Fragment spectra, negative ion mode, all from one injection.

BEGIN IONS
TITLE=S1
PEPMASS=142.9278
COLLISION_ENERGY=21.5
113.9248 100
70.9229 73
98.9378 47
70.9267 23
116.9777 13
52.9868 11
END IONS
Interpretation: Reads as inorganic or metal-containing ion. tR 22.8 min.

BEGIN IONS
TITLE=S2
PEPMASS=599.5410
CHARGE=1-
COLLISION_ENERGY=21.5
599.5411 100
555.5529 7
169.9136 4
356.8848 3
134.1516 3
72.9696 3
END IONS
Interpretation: Reads as inorganic or metal-containing ion. tR 22.8 min.

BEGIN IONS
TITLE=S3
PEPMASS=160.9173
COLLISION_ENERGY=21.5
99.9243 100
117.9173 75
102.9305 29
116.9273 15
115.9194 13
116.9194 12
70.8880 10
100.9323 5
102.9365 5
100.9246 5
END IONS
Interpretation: Reads as inorganic or metal-containing ion. The spectrum may be mixed. tR 22.8 min.

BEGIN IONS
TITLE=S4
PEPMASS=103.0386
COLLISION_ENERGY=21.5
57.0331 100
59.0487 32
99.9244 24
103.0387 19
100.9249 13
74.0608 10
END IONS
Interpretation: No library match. No confident formula. Losses from the precursor: CO2 to 59.0487, CH2O2 to 57.0331. tR 22.8 min.

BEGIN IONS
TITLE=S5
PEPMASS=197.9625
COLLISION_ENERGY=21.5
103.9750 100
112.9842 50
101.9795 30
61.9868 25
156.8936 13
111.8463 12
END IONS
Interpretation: Reads as inorganic or metal-containing ion. tR 22.8 min.

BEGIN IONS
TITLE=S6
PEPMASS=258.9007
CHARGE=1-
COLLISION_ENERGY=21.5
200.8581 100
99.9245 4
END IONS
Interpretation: Reads as inorganic or metal-containing ion. This scan alone may not settle the call. tR 22.8 min.

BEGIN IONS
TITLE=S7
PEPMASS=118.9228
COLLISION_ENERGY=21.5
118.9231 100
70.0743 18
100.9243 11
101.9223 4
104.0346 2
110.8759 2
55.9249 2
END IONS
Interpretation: Reads as inorganic or metal-containing ion. This scan alone may not settle the call. The spectrum may be mixed. tR 22.8 min.

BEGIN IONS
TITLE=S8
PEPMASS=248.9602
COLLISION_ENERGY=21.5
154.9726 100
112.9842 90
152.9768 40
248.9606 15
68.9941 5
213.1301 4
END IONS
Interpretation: Reads as inorganic or metal-containing ion. tR 22.8 min.

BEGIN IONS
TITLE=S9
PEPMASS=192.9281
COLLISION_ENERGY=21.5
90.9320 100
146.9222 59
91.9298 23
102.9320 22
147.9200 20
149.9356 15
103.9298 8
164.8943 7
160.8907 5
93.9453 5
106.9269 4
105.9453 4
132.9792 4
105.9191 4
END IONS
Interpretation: Reads as inorganic or metal-containing ion. tR 22.8 min.

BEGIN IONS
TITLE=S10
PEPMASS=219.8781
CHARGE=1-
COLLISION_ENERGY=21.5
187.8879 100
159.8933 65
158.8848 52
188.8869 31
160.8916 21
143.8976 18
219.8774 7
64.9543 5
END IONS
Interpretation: Reads as inorganic or metal-containing ion. tR 22.8 min.

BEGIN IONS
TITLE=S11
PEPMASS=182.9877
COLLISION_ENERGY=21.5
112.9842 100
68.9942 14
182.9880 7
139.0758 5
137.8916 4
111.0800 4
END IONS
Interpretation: Reads as inorganic or metal-containing ion. This scan alone may not settle the call. tR 22.8 min.

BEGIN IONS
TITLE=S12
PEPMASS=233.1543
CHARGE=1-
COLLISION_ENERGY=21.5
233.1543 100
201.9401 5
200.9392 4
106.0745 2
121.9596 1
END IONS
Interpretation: Reads as inorganic or metal-containing ion. This scan alone may not settle the call. tR 22.8 min.

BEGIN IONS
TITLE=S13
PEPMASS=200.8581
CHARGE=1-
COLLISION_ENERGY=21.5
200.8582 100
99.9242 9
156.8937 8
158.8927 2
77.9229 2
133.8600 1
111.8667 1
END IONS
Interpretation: Reads as inorganic or metal-containing ion. tR 22.8 min.

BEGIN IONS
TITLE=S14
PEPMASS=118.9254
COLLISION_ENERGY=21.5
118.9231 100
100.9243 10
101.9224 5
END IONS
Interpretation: Reads as inorganic or metal-containing ion. This scan alone may not settle the call. The spectrum may be mixed. tR 22.8 min.

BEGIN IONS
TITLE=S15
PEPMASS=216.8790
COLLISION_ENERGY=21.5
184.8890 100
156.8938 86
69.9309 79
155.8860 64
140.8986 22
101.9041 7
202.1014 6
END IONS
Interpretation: Reads as inorganic or metal-containing ion. tR 22.8 min.

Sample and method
Organism or sample type: Solanum lycopersicum
MS platform: Thermo Q Exactive Plus Orbitrap
Run details: method: C30 reversed phase, negative mode; extract: isopropanol/chloroform/methanol lipid extraction; treatment: hypoxia (48 h waterlogging); strain: Moneymaker; material: roots; chromatography: Reversed phase; Thermo Accucore C30 (150 x 2.1mm,2.6um)
Data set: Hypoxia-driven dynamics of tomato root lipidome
